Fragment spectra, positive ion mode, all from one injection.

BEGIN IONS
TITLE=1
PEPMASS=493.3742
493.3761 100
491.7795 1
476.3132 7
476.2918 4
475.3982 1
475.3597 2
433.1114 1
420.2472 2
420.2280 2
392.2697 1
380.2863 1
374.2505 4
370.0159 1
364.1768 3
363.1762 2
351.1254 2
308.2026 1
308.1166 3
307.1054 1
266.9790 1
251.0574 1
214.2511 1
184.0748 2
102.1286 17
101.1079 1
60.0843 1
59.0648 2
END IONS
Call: Small ions: 102.1286 C6H16N+, 101.1079 C5H13N2+. Observed at 52 s.

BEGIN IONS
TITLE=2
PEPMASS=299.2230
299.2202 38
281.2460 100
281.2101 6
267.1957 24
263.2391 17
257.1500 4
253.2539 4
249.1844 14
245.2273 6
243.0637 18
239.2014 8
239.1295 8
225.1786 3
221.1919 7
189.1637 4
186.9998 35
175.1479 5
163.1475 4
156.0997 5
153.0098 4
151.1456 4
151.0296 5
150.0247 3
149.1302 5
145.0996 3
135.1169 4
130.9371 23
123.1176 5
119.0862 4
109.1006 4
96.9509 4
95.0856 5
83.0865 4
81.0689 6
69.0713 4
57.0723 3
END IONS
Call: Mass differences fit CH4O to 267.1957. Small ions: 123.1176 C9H15+, 95.0856 C7H11+. Observed at 53 s.

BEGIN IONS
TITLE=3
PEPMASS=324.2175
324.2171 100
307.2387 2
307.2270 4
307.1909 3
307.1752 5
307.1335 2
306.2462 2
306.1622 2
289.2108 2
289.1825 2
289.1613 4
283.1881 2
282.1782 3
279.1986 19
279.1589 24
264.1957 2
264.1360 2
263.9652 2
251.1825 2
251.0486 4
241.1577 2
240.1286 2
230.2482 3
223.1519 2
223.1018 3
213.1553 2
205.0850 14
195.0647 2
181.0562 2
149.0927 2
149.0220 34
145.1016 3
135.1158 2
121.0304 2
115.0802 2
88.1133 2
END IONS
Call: Ion formula probably C18H30NO4+. Observed at 54 s.

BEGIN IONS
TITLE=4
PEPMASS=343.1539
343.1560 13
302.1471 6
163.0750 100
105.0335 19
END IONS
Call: [M+H]+ of C20H22O5; best candidate, uncertain: Di(propylene glycol) dibenzoate, CC(COCC(C)OC(=O)c1ccccc1)OC(=O)c1ccccc1. Class: Benzene and substituted derivatives. Observed at 56 s.
Possible structures for C20H22O5 [M+H]+ (probability): Di(propylene glycol) dibenzoate, CC(COCC(C)OC(=O)c1ccccc1)OC(=O)c1ccccc1 0.69; 2-(2-benzoyloxypropoxy)propyl benzoate, CC(COC(=O)c1ccccc1)OCC(C)OC(=O)c1ccccc1 0.09; 3-(3-benzoyloxypropoxy)propyl benzoate, O=C(OCCCOCCCOC(=O)c1ccccc1)c1ccccc1 0.08; 2-(1-benzoyloxypropan-2-yloxy)propyl benzoate, CC(COC(=O)c1ccccc1)OC(C)COC(=O)c1ccccc1 0.08; none of these 0.06
Peak formulas, by exact mass: 343.1560 C20H23O5+ (precursor); 163.0750 C10H11O2+ (C10H12O3 lost); 105.0335 C7H5O+

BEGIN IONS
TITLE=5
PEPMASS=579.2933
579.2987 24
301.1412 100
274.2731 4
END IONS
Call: Ion formula probably C32H44NaO8+. Observed at 57 s.
Peak formulas, by exact mass: 579.2987 C32H44NaO8+ (precursor); 301.1412 C16H22NaO4+

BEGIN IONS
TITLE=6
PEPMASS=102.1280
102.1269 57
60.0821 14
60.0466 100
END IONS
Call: Ion formula probably C6H16N+. Observed at 58 s.

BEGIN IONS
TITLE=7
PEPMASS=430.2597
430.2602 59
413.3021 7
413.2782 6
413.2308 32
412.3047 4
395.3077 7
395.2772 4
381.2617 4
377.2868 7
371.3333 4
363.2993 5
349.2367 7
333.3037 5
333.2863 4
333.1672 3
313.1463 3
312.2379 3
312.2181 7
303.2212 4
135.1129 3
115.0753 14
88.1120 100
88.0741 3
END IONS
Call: Ranked ion formulas (unconfirmed): C25H36NO5+ 0.69. If C25H36NO5+: fragment formulas: 413.2308 C25H33O5+, 349.2367 C21H33O4+, 312.2181 C17H30NO4+, 115.0753 C6H11O2+. Observed at 59 s.

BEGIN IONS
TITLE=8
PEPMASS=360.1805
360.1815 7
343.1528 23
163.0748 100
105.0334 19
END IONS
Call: [M+NH4]+ of C20H22O5; a weak lead is Di(propylene glycol) dibenzoate, CC(COCC(C)OC(=O)c1ccccc1)OC(=O)c1ccccc1 or something close to it. Observed at 61 s.
Possible structures for C20H22O5 [M+NH4]+ (probability): Di(propylene glycol) dibenzoate, CC(COCC(C)OC(=O)c1ccccc1)OC(=O)c1ccccc1 0.40; 3-(3-benzoyloxypropoxy)propyl benzoate, O=C(OCCCOCCCOC(=O)c1ccccc1)c1ccccc1 0.08; 2-(2-benzoyloxypropoxy)propyl benzoate, CC(COC(=O)c1ccccc1)OCC(C)OC(=O)c1ccccc1 0.04; 2-(1-benzoyloxypropan-2-yloxy)propyl benzoate, CC(COC(=O)c1ccccc1)OC(C)COC(=O)c1ccccc1 0.03; none of these 0.45
Peak formulas, by exact mass: 360.1815 C20H26NO5+ (precursor); 343.1528 C20H23O5+ (NH3 lost); 163.0748 C10H11O2+ (C10H15NO3 lost); 105.0334 C7H5O+

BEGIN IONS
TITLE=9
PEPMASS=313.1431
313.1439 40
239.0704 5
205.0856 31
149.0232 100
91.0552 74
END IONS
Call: [M+H]+ of C19H20O4; probably Benzyl butyl phthalate, CCCCOC(=O)c1ccccc1C(=O)OCc1ccccc1 or a near isomer. Class: Benzene and substituted derivatives. Observed at 66 s.
Possible structures for C19H20O4 [M+H]+ (probability): Benzyl butyl phthalate, CCCCOC(=O)c1ccccc1C(=O)OCc1ccccc1 0.45; none of these 0.55
Peak formulas, by exact mass: 313.1439 C19H21O4+ (precursor); 239.0704 C15H11O3+ (C4H10O lost); 205.0856 C12H13O3+ (C7H8O lost); 149.0232 C8H5O3+ (C11H16O lost); 91.0552 C7H7+

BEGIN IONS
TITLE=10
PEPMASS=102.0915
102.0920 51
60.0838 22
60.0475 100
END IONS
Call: Ion formula probably C5H12NO+. Observed at 78 s.

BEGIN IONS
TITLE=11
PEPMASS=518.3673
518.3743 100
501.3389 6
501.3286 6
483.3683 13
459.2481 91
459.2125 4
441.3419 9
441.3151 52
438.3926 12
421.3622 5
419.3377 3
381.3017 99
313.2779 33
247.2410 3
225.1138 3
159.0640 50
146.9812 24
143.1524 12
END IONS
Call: Ion formula C27H52NO8+; adduct and structure open. A better scan would help confirm this. Observed at 79 s.

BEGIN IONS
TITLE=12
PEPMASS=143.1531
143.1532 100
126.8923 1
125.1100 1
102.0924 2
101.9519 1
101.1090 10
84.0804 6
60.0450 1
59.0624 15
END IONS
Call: Mass differences fit C3H9N to 84.0804. Small ions: 84.0804 C5H10N+. Observed at 83 s.

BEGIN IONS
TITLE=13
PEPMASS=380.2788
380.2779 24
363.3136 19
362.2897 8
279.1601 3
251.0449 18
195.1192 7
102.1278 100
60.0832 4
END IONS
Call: Small ions: 102.1278 C6H16N+. Ranked ion formulas (unconfirmed): C22H38NO4+ 0.19. Observed at 84 s.

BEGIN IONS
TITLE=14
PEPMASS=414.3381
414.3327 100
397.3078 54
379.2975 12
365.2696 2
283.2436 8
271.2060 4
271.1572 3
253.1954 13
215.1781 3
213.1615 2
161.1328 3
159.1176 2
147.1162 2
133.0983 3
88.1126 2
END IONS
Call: Ranked ion formulas (unconfirmed): C27H44NO2+ 0.88. If C27H44NO2+: assigned ions: 397.3078 C27H41O2+, 379.2975 C27H39O+, 283.2436 C21H31+, 271.2060 C19H27O+, 253.1954 C19H25+, 215.1781 C16H23+, 161.1328 C12H17+, 88.1126 C5H14N+. Observed at 85 s.

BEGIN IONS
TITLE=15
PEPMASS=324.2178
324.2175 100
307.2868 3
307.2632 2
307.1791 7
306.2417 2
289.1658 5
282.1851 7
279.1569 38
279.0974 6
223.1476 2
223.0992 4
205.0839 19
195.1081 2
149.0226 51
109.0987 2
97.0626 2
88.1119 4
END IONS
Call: Ion formula probably C18H30NO4+. A better scan would help confirm this. Observed at 86 s.

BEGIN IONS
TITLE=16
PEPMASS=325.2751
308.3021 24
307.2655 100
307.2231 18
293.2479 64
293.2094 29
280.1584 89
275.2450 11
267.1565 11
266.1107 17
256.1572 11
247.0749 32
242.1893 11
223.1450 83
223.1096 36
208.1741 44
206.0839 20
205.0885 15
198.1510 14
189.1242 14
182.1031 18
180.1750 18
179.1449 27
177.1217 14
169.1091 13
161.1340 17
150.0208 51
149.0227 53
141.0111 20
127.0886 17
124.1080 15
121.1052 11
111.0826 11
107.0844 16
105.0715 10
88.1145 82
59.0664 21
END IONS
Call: Ion formula probably C20H37O3+. Observed at 86 s.

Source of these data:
Organism or sample type: Mus musculus
Method: QTOF positive mode
Material: macrophages
Genotype: RAGE knockout
Treatment: adipocyte conditioned medium, BSA
Study: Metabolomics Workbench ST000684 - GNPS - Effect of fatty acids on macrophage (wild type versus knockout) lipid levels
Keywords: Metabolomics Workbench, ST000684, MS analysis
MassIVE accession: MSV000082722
